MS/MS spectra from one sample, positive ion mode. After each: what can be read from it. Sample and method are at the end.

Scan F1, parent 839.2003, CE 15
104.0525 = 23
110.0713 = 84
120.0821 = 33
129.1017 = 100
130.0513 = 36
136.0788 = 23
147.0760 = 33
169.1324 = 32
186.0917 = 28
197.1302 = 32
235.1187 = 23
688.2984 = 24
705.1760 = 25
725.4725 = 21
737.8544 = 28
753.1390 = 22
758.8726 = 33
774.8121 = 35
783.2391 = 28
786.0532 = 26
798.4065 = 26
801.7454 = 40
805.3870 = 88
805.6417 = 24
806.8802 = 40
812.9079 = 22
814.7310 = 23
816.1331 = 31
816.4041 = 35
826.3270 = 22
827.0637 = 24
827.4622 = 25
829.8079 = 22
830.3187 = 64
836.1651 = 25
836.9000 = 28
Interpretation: By mass alone: 147.0760 C5H11N2O3+, 110.0713 C5H8N3+. No confident formula. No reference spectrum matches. The spectrum may be mixed. Retention 14.1 min.

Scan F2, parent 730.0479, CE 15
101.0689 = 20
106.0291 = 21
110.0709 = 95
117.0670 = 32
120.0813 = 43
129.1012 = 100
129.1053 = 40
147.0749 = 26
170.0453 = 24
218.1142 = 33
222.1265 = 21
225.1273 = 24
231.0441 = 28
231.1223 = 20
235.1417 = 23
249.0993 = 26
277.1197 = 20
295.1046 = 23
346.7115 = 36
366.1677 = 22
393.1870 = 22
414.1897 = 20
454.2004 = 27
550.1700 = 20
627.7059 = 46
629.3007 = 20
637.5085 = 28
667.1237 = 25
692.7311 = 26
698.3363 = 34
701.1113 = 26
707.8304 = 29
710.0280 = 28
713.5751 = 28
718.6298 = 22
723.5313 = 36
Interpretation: By mass alone: 120.0813 C8H10N+, 110.0709 C5H8N3+. No confident formula. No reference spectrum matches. The spectrum may be mixed. Retention 14.0 min.

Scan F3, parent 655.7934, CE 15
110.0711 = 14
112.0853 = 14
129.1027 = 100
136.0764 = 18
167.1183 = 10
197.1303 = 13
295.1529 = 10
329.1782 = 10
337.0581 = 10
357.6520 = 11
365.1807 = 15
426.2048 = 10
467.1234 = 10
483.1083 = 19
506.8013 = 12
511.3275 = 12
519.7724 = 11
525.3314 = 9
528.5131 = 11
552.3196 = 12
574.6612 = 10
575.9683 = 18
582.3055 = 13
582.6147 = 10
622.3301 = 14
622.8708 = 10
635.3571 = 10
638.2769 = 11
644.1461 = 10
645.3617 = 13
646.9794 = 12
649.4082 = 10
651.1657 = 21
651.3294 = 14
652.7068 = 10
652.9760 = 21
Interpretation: By mass alone: 167.1183 C9H15N2O+, 136.0764 C8H10NO+, 129.1027 C6H13N2O+, 110.0711 C5H8N3+. No confident formula. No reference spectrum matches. The spectrum may be mixed. Retention 15.0 min.

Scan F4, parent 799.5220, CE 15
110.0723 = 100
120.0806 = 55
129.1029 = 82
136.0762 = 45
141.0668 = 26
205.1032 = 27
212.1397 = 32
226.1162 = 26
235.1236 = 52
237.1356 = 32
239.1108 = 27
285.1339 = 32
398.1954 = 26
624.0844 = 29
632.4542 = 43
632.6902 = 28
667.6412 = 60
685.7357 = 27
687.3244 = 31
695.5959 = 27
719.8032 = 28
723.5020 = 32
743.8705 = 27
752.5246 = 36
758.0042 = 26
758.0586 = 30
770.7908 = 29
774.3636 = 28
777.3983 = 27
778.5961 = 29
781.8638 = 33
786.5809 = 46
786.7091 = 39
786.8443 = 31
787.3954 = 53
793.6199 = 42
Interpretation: By mass alone: 136.0762 C8H10NO+, 129.1029 C6H13N2O+, 120.0806 C8H10N+. No confident formula. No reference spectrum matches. The spectrum may be mixed. Retention 14.1 min.

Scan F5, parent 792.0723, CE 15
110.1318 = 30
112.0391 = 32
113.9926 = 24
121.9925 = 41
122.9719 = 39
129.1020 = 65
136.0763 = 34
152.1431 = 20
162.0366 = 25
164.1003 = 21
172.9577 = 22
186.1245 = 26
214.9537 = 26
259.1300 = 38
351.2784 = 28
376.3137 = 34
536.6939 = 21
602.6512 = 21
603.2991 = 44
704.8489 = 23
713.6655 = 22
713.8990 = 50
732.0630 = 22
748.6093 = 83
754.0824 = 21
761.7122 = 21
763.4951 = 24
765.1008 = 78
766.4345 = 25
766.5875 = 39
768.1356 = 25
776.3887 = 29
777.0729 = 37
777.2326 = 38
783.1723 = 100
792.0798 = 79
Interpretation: Likely multiply charged ion. Another ion of the same compound would help confirm this. The spectrum may be mixed. Retention 14.4 min.

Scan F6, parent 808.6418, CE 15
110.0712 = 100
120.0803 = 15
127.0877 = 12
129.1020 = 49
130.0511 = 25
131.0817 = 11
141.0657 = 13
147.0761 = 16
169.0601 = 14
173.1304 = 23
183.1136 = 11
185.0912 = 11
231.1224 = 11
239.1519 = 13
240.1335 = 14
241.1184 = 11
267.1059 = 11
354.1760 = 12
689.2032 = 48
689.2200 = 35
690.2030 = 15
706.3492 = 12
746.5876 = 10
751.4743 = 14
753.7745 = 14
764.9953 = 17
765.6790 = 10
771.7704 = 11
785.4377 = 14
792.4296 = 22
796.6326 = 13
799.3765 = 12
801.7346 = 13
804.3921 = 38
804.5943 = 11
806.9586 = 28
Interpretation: By mass alone: 169.0601 C7H9N2O3+, 147.0761 C5H11N2O3+, 141.0657 C6H9N2O2+, 131.0817 C5H11N2O2+, 120.0803 C8H10N+, 110.0712 C5H8N3+. No confident formula. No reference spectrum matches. The spectrum may be mixed. Retention 14.1 min.

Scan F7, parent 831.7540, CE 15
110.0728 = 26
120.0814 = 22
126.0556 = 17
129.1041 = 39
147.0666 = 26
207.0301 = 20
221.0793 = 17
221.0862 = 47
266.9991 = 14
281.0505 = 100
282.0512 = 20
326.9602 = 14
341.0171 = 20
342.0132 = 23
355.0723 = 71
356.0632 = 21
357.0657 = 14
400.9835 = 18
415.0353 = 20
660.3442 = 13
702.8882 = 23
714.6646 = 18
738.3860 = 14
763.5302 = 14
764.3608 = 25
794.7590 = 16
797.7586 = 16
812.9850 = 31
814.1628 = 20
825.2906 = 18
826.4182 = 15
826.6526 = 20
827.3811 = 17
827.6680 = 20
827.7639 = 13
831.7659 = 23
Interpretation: By mass alone: 147.0666 C7H7N4+, 126.0556 C6H8NO2+, 120.0814 C8H10N+. No confident formula. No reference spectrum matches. The spectrum may be mixed. Retention 14.9 min.

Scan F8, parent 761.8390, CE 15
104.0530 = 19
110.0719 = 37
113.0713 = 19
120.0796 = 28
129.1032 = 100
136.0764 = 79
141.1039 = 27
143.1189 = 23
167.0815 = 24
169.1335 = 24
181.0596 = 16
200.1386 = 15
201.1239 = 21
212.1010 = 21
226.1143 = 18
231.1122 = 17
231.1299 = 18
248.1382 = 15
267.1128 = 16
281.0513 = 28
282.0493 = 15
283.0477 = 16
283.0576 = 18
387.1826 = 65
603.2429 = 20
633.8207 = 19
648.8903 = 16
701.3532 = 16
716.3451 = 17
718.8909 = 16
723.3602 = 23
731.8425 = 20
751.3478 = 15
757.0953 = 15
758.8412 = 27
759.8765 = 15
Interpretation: By mass alone: 136.0764 C8H10NO+, 113.0713 C5H9N2O+. No confident formula. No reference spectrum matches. The spectrum may be mixed. Retention 14.5 min.

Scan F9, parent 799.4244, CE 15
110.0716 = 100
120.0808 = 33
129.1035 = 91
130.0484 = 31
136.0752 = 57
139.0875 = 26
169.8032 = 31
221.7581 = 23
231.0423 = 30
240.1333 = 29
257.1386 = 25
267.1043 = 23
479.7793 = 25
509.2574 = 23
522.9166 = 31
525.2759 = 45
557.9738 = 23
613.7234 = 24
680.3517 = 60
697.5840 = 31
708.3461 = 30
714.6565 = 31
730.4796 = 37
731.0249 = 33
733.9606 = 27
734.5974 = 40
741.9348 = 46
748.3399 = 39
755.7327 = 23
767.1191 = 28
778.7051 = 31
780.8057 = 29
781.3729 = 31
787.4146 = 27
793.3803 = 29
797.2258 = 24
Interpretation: By mass alone: 139.0875 C7H11N2O+, 120.0808 C8H10N+. No confident formula. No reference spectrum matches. The spectrum may be mixed. Retention 14.2 min.

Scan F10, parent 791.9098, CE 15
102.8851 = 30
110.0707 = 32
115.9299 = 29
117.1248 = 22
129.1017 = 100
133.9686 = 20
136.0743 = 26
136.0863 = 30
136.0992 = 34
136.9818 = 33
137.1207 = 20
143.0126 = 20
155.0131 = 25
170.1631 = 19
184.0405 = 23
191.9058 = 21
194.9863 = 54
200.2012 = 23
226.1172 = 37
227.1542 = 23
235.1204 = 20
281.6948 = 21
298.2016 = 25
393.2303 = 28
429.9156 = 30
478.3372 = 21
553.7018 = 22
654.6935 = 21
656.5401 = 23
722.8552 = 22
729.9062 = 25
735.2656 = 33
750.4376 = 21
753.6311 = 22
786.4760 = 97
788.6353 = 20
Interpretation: Likely multiply charged ion. Another ion of the same compound would help confirm this. The spectrum may be mixed. Retention 14.7 min.

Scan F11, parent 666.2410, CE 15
103.0391 = 8 <C4H7O3+>
109.0288 = 18 <C6H5O2+>
115.0387 = 10 <C5H7O3+>
126.0553 = 30 <C6H8NO2+>
127.0389 = 40 <C6H7O3+>
129.0995 = 5
137.1043 = 6
144.0663 = 64 <C6H10NO3+>
145.0500 = 44 <C6H9O4+>
145.0714 = 6
156.0645 = 8
162.0764 = 100 <C6H12NO4+>
163.0600 = 9 <C6H11O5+>
163.0789 = 8
180.0873 = 7 <C6H14NO5+>
186.0768 = 10 <C8H12NO4+>
204.0856 = 14
222.0999 = 9
227.1000 = 7
240.0873 = 11 <C11H14NO5+>
241.0692 = 6
246.0965 = 5 <C10H16NO6+>
258.0983 = 6 <C11H16NO6+>
264.0951 = 5
271.0852 = 6
288.1023 = 7 <C19H14NO2+>
288.1091 = 9 <C12H18NO7+>
306.1190 = 33 <C12H20NO8+>
324.1254 = 20
324.1343 = 12 <C20H20O4+•>
342.1417 = 9
486.1822 = 13 <C18H32NO14+>
487.1852 = 6
498.2707 = 6
648.2327 = 29 <C24H42NO19+ loss of H2O>
666.2417 = 12 <C24H44NO20+ (precursor)>
Interpretation: Best ion formula, uncertain: C24H44NO20+. Retention 14.0 min.

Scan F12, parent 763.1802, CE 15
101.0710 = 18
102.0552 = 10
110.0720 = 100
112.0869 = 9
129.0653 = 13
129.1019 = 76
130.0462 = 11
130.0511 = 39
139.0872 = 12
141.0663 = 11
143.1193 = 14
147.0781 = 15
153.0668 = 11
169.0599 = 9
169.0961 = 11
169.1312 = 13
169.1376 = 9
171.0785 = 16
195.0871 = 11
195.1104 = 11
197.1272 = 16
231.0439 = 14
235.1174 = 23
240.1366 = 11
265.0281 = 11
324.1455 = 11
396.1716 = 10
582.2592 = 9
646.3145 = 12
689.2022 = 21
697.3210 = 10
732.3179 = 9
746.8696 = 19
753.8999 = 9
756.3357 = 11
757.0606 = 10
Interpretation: By mass alone: 139.0872 C7H11N2O+, 129.0653 C5H9N2O2+, 112.0869 C5H10N3+, 102.0552 C4H8NO2+, 101.0710 C4H9N2O+. No confident formula. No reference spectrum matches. The spectrum may be mixed. Retention 14.0 min.

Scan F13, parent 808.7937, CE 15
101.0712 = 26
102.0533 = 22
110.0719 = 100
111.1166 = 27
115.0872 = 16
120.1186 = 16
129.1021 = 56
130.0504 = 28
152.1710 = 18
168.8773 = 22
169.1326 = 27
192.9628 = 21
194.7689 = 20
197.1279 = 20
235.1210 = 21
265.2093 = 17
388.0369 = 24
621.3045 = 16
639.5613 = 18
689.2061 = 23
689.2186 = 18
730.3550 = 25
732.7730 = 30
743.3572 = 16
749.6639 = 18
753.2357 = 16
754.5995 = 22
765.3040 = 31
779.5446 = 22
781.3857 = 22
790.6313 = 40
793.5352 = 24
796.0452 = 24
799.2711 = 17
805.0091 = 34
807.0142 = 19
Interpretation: By mass alone: 130.0504 C5H8NO3+, 115.0872 C5H11N2O+, 111.1166 C8H15+, 101.0712 C4H9N2O+. No confident formula. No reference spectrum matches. The spectrum may be mixed. Retention 14.2 min.

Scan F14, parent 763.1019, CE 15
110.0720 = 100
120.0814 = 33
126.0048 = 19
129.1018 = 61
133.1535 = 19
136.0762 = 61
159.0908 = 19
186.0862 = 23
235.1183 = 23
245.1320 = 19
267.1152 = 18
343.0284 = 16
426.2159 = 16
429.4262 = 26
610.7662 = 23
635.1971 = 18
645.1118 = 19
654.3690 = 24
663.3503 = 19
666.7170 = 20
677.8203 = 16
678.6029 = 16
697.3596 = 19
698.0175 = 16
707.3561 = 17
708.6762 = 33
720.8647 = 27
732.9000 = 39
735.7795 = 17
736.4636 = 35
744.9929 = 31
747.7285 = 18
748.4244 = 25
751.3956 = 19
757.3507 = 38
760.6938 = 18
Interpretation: By mass alone: 136.0762 C8H10NO+, 120.0814 C8H10N+. No confident formula. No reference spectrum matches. The spectrum may be mixed. Retention 14.3 min.

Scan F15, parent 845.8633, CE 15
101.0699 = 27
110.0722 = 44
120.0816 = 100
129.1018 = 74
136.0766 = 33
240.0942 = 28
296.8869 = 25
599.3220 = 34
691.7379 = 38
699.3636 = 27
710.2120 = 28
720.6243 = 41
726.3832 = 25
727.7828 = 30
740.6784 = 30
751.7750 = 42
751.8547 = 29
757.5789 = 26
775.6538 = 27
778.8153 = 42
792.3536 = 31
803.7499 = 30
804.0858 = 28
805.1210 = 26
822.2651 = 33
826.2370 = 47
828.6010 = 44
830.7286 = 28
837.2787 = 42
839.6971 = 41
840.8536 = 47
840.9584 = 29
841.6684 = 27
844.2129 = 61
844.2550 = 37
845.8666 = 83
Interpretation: By mass alone: 136.0766 C8H10NO+, 120.0816 C8H10N+. No confident formula. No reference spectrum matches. The spectrum may be mixed. Retention 14.5 min.

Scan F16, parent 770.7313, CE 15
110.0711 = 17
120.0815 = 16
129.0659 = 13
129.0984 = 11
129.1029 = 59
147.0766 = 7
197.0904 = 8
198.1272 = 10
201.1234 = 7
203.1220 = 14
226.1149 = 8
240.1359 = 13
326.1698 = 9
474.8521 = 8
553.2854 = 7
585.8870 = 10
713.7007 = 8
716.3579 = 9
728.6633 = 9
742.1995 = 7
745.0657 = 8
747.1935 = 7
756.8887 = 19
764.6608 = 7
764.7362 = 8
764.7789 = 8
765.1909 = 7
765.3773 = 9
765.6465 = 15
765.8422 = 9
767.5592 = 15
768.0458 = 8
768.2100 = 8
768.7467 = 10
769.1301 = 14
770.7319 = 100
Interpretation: Likely multiply charged ion. Another ion of the same compound would help confirm this. The spectrum may be mixed. Retention 14.7 min.

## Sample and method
Acquired on: Waters SYNAPT G2-S
